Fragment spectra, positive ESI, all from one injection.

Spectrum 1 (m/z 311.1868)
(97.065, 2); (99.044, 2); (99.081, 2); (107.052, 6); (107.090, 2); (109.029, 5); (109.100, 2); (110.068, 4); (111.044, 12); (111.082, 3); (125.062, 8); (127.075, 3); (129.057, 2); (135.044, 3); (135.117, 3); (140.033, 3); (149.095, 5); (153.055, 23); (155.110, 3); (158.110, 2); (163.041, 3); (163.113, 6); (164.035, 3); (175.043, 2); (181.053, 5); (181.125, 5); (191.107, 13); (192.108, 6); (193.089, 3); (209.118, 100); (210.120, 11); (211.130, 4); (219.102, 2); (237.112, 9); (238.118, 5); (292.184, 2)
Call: Peaks explained: 209.118 C12H17O3+, 153.055 C8H9O3+. C17H27O5+; most likely C17H26O5 as [M+H]+. No structure assigned. Confidence 0.87. Observed at 335 s.

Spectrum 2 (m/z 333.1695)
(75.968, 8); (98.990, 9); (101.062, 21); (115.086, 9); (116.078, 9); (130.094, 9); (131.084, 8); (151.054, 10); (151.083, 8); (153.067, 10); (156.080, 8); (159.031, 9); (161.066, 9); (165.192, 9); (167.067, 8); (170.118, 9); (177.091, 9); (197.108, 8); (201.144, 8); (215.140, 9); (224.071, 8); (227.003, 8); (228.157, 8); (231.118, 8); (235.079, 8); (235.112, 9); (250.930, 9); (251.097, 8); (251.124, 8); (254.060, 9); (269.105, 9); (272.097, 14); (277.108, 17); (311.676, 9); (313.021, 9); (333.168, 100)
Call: Losses from the precursor: C4H8 to 277.108. Ion formula C17H26NaO5+; adduct and structure open. Another ion of the same compound would help confirm this. Observed at 336 s.

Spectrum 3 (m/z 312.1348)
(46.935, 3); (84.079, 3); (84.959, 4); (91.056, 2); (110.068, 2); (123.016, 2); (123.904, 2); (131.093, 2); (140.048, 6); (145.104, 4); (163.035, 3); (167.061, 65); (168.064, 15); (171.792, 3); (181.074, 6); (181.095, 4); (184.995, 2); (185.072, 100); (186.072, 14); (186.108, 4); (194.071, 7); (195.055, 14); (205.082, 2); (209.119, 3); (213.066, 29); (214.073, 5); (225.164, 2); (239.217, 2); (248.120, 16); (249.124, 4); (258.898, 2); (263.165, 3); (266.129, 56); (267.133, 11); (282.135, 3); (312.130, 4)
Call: Losses from the precursor: CH2O2 to 266.129, CH2O2 + H2O to 248.120. Fragments: 266.129 C16H16N3O+, 248.120 C16H14N3+, 213.066 C12H9N2O2+, 195.055 C12H7N2O+, 185.072 C11H9N2O+, 167.061 C11H7N2+. [M+H]+ of C17H17N3O3; best candidate, uncertain: CC(C)C(NC(=O)c1cc2c(cn1)[nH]c1ccccc12)C(=O)O. Confidence 0.57. Observed at 342 s.
Chance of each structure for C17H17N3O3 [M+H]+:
57% CC(C)C(NC(=O)c1cc2c(cn1)[nH]c1ccccc12)C(=O)O
5% CC(C)C(NC(=O)c1nccc2c1[nH]c1ccccc12)C(=O)O (in silico)
38% none of these

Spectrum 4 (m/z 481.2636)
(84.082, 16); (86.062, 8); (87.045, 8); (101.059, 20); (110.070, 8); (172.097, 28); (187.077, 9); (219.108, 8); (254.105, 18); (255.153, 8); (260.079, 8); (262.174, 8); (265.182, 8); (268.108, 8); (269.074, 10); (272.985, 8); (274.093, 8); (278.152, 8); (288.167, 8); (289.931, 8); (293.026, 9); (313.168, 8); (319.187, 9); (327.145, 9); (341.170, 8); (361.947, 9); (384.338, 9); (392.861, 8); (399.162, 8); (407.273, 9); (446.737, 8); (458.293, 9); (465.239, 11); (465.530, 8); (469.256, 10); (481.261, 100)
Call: By mass alone: 87.045 C4H7O2+, 84.082 C5H10N+. Commonly read as 84.082 (lysine or pipecolate immonium), though other structures fit. Observed at 366 s.

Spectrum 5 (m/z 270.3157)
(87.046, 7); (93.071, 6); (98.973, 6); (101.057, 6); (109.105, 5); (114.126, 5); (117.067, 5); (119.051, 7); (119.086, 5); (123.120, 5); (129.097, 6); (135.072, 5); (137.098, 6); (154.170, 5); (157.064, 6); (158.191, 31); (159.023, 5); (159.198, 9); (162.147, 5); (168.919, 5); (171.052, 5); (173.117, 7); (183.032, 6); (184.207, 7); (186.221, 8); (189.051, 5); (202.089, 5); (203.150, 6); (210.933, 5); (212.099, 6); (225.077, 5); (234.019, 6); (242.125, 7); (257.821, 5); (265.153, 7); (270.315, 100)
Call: Tentative composition C18H40N+. Observed at 370 s.

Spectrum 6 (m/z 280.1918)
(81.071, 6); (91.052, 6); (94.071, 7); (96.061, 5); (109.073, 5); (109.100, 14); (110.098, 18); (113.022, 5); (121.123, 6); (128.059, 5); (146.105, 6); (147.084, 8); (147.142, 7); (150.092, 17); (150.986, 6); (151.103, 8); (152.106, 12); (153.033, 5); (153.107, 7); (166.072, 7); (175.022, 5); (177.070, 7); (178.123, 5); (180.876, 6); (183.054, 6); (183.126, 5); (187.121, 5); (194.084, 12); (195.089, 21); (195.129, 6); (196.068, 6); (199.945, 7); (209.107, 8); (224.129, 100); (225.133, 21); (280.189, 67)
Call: Losses from the precursor: C4H8 to 224.129. Assigned ions: 224.129 C12H18NO3+, 150.092 C9H12NO+, 110.098 C7H12N+. C16H26NO3+; most likely C16H25NO3 as [M+H]+. No structure assigned. Confidence 0.73. Observed at 399 s.

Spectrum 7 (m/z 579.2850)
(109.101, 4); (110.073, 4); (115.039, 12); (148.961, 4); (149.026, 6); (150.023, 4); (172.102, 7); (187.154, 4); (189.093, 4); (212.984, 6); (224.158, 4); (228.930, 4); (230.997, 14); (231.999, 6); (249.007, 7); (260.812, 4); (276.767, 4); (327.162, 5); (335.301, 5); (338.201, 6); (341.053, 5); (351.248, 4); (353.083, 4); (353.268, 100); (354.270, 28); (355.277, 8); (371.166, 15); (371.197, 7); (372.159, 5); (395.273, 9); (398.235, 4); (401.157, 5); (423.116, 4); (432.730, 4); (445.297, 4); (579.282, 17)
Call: Main product ions: 395.273 C21H40NaO5+, 371.166 C16H28NaO8+. Tentatively the lipid SQMG 16:0 (C25H48O11S, [M+Na]+). Confidence 0.68. Observed at 404 s.

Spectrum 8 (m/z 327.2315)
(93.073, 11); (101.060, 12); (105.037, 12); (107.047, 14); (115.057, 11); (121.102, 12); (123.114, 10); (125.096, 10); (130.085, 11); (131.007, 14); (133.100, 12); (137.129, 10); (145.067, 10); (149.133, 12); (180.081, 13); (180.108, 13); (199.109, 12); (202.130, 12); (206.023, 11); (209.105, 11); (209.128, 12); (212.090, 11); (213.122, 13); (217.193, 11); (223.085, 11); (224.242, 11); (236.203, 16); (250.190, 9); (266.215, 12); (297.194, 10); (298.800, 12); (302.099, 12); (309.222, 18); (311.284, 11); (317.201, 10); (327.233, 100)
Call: Losses from the precursor: H2O to 309.222. Peaks explained: 309.222 C22H29O+, 149.133 C11H17+, 121.102 C9H13+, 107.047 C7H7O+. Tentative composition C22H31O2+. Much of the strong signal is not assigned to this ion. Observed at 460 s.

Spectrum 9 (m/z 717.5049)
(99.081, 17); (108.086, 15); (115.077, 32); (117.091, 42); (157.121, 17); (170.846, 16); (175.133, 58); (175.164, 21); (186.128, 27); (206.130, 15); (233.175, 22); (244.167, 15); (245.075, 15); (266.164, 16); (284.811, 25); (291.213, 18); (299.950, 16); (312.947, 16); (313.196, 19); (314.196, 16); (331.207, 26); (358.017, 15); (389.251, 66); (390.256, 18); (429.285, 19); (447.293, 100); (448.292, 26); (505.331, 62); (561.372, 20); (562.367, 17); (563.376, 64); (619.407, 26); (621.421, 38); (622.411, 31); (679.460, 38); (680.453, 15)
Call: Tentative composition C39H74O9P+. This scan alone may not settle the call. Confidence 0.64. Observed at 556 s.
Chance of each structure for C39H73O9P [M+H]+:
11% CCCCCCC=CCCCCCCCCCC(=O)OC(COC(=O)CCCCCCCC=CCCCCCC)COP(=O)(O)OCCO
7% Phosphatidyl ethanol, CCCCCCC=CCCCCCCCC(=O)OC(COC(=O)CCCCCCCC=CCCCCCCCC)COP(=O)(O)OCCO
82% none of these

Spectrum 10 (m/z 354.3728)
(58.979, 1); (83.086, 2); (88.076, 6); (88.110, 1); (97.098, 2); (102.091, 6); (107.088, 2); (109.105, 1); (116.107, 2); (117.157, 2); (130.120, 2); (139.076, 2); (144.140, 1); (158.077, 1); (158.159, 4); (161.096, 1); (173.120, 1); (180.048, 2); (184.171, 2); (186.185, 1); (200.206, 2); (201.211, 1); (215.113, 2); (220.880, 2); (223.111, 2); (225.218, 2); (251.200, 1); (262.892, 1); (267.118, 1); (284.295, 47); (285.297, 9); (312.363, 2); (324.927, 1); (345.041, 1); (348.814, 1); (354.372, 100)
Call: C23H48NO+; most likely C23H47NO as [M+H]+. No structure assigned. This scan alone may not settle the call. Confidence 0.82. Observed at 595 s.
Chance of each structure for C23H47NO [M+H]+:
14% amylamine-C18:0, CCCCCCCCCCCCCCCCCC(=O)NCCCCC
11% N-(3-methylbutyl)octadecanamide, CCCCCCCCCCCCCCCCCC(=O)NCCC(C)C
75% none of these

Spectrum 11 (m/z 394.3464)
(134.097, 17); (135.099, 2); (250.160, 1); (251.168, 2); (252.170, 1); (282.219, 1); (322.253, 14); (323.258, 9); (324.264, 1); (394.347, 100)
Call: [M+H]+ of C28H43N; best candidate, uncertain: DODPA, CC(C)(C)CC(C)(C)c1ccc(Nc2ccc(C(C)(C)CC(C)(C)C)cc2)cc1. Confidence 0.70. Observed at 609 s.
Chance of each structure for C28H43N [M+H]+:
70% DODPA, CC(C)(C)CC(C)(C)c1ccc(Nc2ccc(C(C)(C)CC(C)(C)C)cc2)cc1
12% CCCCCC(C)(C)c1ccc(Nc2ccc(C(C)(C)CCCCC)cc2)cc1
4% CCC(C)(C)C(C)(C)c1ccc(Nc2ccc(C(C)(C)C(C)(C)CC)cc2)cc1
14% none of these

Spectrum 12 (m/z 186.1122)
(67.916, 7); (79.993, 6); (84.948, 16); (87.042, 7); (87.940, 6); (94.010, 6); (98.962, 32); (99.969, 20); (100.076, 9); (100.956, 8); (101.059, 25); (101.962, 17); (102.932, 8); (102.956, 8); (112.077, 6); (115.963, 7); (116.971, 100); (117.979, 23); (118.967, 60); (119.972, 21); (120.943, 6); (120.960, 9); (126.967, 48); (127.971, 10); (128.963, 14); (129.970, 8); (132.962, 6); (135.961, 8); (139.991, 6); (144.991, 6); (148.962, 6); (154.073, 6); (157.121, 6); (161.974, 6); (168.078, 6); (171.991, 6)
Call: Likely inorganic or metal-containing ion. This scan alone may not settle the call. Confidence 0.78. Observed at 673 s.

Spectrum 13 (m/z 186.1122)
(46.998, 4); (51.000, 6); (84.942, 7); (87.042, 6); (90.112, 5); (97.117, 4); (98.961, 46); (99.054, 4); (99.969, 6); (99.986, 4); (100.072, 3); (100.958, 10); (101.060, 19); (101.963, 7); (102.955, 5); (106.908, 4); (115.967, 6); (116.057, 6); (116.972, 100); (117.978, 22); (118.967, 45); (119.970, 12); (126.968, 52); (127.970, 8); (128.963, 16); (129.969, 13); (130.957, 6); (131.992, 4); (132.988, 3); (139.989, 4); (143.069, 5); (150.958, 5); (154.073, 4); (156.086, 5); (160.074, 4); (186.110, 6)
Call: Tentative composition C9H16NO3+. The call may need more than this one scan. Much of the strong signal is not assigned to this ion. Observed at 707 s.

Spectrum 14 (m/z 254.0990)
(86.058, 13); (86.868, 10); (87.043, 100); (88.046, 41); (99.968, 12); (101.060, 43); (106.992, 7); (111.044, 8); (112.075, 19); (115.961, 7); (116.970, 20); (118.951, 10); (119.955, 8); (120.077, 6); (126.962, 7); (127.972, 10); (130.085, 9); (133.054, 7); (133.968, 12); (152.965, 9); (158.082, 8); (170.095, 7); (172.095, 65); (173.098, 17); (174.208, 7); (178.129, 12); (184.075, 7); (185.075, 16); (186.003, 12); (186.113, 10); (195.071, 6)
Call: C10H17NNaO5+; most likely C10H17NO5 as [M+Na]+. No structure assigned. Likely class: Carboxylic acids and derivatives. This scan alone may not settle the call. Confidence 0.75. Observed at 712 s.
Chance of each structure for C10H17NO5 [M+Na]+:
37% 2-[acetyl(2-acetyloxyethyl)amino]ethyl acetate, CC(=O)OCCN(CCOC(C)=O)C(C)=O
63% none of these

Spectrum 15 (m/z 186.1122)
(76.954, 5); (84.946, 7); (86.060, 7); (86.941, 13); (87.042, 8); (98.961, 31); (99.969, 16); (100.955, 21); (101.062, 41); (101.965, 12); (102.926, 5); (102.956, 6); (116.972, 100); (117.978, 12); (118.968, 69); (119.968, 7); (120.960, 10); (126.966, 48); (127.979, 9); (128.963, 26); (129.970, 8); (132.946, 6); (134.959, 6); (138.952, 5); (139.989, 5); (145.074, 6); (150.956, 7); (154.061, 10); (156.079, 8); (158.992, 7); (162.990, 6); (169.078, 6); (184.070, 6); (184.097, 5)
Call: Tentative composition C9H16NO3+. The call may need more than this one scan. Much of the strong signal is not assigned to this ion. Observed at 739 s.

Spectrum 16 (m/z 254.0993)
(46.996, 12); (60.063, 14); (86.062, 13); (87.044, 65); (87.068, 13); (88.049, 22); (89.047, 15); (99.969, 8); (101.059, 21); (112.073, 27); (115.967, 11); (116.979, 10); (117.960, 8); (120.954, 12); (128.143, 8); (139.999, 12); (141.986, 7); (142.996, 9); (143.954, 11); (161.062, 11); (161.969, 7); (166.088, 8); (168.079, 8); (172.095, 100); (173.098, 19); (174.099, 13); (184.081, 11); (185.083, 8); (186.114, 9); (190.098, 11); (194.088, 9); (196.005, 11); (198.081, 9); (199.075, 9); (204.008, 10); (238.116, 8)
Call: Tentative composition C10H17NNaO5+. Confidence 0.58. Observed at 744 s.
Chance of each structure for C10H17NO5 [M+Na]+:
38% 2-[acetyl(2-acetyloxyethyl)amino]ethyl acetate, CC(=O)OCCN(CCOC(C)=O)C(C)=O
62% none of these

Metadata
Source given for the study: environmental samples
Instrument: maXis
Preparation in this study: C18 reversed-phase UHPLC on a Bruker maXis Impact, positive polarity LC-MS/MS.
Setting: cave
Material: bacterial isolate
Title: Cave Bacteria Metabolic Profiling
Accession: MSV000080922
